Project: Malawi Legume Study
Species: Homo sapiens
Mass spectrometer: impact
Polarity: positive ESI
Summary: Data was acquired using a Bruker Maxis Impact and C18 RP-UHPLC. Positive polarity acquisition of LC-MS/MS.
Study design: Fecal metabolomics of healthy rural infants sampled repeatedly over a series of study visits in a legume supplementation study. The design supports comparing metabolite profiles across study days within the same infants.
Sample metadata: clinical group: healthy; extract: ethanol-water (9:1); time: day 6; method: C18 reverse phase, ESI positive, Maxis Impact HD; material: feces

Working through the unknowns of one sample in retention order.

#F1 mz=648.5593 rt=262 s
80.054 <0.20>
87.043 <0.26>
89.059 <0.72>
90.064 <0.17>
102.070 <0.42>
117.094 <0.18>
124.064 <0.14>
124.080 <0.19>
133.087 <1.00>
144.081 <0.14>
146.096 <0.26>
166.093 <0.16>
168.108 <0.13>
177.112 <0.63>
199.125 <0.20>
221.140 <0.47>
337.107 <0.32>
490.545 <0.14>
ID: Small ions: 146.096 C10H12N+, 144.081 C10H10N+, 89.059 C4H9O2+, 87.043 C4H7O2+. Commonly read as 89.059 (polyethylene glycol unit), though other structures fit.

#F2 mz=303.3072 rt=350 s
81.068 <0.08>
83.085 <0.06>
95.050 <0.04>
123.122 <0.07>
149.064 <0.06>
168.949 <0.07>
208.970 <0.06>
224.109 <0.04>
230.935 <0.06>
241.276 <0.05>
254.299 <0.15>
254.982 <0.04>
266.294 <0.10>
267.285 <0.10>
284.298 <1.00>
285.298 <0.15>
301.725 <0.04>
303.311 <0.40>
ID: Neutral losses: H2O to 285.298. Small ions: 83.085 C6H11+.

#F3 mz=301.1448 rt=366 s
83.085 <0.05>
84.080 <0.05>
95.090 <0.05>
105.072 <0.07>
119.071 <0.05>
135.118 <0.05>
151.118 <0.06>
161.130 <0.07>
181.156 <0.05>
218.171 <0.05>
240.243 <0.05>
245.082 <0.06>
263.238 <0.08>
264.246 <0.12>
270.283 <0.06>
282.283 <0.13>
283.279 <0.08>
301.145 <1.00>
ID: Neutral losses: C4H8 to 245.082. Small ions: 135.118 C10H15+, 119.071 C5H11O3+, 84.080 C5H10N+, 83.085 C6H11+. Commonly read as 84.080 (lysine or pipecolate immonium), though other structures fit.
